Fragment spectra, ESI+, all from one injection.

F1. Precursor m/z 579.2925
strong (>30%): 337.274 [C21H37O3+] 155.011 [C3H8O5P+] 98.984 [H4O4P+]
medium (5-30%): 447.354 338.277 317.063 [C9H18O10P+] 263.237 [C18H31O+] 245.230 149.134 147.119 137.134 135.117 [C10H15+] 133.103 123.117 [C9H15+] 121.101 [C9H13+] 119.087 109.101 [C8H13+] 107.086 [C8H11+] 97.102 [C7H13+] 95.086 [C7H11+] 93.070 [C7H9+] 83.087 [C6H11+] 81.070 [C6H9+]
weak (<5%): 264.244 163.151 151.150 147.047 109.030 81.035 79.055 [C6H7+]
Annotation?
Tentative composition C27H48O11P+. Likely class: Glycerophospholipids. RT 4.9 min.

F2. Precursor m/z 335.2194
strong (>30%): 335.219 [precursor]
medium (5-30%): 95.086 [C7H11+] 81.070 [C6H9+]
weak (<5%): 294.242 277.220 239.168 221.154 [C14H21O2+] 195.099 [C9H16NaO3+] 175.150 163.151 161.135 149.135 147.117 [C11H15+] 137.134 135.117 [C10H15+] 133.101 [C10H13+] 127.039 [C6H7O3+] 123.117 [C9H15+] 121.101 [C9H13+] 119.086 [C9H11+] 109.101 [C8H13+] 107.086 [C8H11+] 105.070 [C8H9+] 99.045 [C5H7O2+] 97.101 [C7H13+] 97.066 [C6H9O+] 93.070 [C7H9+] 91.055 [C7H7+] 83.086 [C6H11+] 83.049 [C5H7O+] 79.055 [C6H7+]
What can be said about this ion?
Likely formula C18H32O4 ([M+Na]+, ion C18H32NaO4+). RT 4.9 min.

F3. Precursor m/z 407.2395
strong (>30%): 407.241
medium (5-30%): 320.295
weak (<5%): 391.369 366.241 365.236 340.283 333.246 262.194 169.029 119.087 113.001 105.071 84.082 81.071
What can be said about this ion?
Tentative composition C21H36NaO6+. This scan alone may not settle the call. RT 4.9 min.

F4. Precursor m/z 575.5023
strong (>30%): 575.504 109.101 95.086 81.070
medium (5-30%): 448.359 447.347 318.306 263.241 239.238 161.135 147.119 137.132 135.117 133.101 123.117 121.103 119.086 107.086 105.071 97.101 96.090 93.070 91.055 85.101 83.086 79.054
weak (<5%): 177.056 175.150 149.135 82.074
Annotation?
Candidate ion formulas, none certain: C37H67O4+ 0.61. If C37H67O4+: peaks explained: 447.347 C28H47O4+, 239.238 C16H31O+, 137.132 C10H17+, 135.117 C10H15+, 133.101 C10H13+, 123.117 C9H15+, 119.086 C9H11+, 109.101 C8H13+, 107.086 C8H11+, 97.101 C7H13+, 95.086 C7H11+, 93.070 C7H9+, 91.055 C7H7+, 85.101 C6H13+, 83.086 C6H11+, 81.070 C6H9+, 79.054 C6H7+. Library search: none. RT 4.9 min.

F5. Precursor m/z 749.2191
strong (>30%): 393.095 [C20H18NaO7+] 215.068 [C11H12NaO3+] 184.050 [C10H9NaO2+•] 147.044 [C9H7O2+]
medium (5-30%): 749.221 [precursor] 447.353 437.194 394.099 379.120 378.107 [C20H19NaO6+•] 372.123 371.113 [C20H19O7+] 365.101 318.306 231.065 [C13H11O4+] 230.055 [C11H11NaO4+•] 216.072 193.087 [C11H13O3+] 191.070 [C11H11O3+] 186.031 185.058 [C10H10NaO2+] 181.050 [C9H9O4+] 179.070 [C10H11O3+] 161.060 [C10H9O2+] 149.062 148.050 133.066 131.072 119.051
What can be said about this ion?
Likely formula C40H38O13 ([M+Na]+, ion C40H38NaO13+). RT 4.9 min.

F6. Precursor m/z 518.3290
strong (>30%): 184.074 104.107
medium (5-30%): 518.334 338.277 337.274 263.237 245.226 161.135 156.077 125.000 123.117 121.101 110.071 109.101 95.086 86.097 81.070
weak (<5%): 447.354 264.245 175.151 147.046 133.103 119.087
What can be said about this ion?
Low-mass fragments fit 123.117 C9H15+, 121.101 C9H13+, 109.101 C8H13+, 104.107 C5H14NO+, 95.086 C7H11+, 86.097 C5H12N+, 81.070 C6H9+. No formula scored well. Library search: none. RT 4.9 min.

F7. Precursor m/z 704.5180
strong (>30%): 576.508 575.504 [C37H67O4+]
medium (5-30%): 577.513 267.194 266.190 [C19H24N+] 169.026 [C4H10O5P+] 123.117 [C9H15+] 109.101 [C8H13+] 97.101 [C7H13+] 95.086 [C7H11+] 93.070 [C7H9+] 85.101 [C6H13+] 83.086 [C6H11+] 81.070 [C6H9+]
weak (<5%): 326.211 [C21H28NO2+] 239.237 [C16H31O+] 121.103 107.086 [C8H11+] 79.055 [C6H7+]
Best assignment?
Likely formula C38H71O8P ([M+NH4]+, ion C38H75NO8P+). Likely class: Glycerophospholipids. RT 4.9 min.
Candidates for C38H71O8P [M+NH4]+, with the chance of each: CCCCCC=CCC=CCCCCCCCC(=O)OC(COC(=O)CCCCCCCCCCCCCCC)COP(=O)(O)OC 30%; CCCCCC=CCC=CCCCCCCCC(=O)OCC(COP(=O)(O)OC)OC(=O)CCCCCCCCCCCCCCC (in silico) 4%; not listed 66%

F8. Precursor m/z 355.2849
strong (>30%): 337.274 [C21H37O3+ (loss of H2O)] 263.237 [C18H31O+ (loss of C3H8O3)] 245.226 [C18H29+] 147.044 123.117 [C9H15+] 121.101 [C9H13+] 109.101 [C8H13+] 95.086 [C7H11+] 83.086 [C6H11+] 81.070 [C6H9+]
medium (5-30%): 338.276 264.240 246.230 189.164 [C14H21+] 175.148 [C13H19+] 165.164 [C12H21+] 163.148 [C12H19+] 161.133 [C12H17+] 151.148 [C11H19+] 149.133 [C11H17+] 148.048 147.117 [C11H15+] 137.133 [C10H17+] 135.117 [C10H15+] 133.101 [C10H13+] 119.086 [C9H11+] 119.049 [C8H7O+] 111.117 [C8H15+] 107.086 [C8H11+] 105.070 [C8H9+] 97.101 [C7H13+] 97.065 [C6H9O+] 93.070 [C7H9+] 91.054 [C7H7+] 82.073 79.054 [C6H7+]
Identity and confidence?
Likely formula C21H38O4 ([M+H]+, ion C21H39O4+). Likely class: Fatty Acyls. RT 4.9 min.

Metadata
Organism or sample type: Zea mays
Instrument: Q-Exactive
Preparation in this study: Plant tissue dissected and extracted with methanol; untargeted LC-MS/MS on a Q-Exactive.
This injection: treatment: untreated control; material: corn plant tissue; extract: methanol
Project: Corn-Bacillus Interaction V
Repository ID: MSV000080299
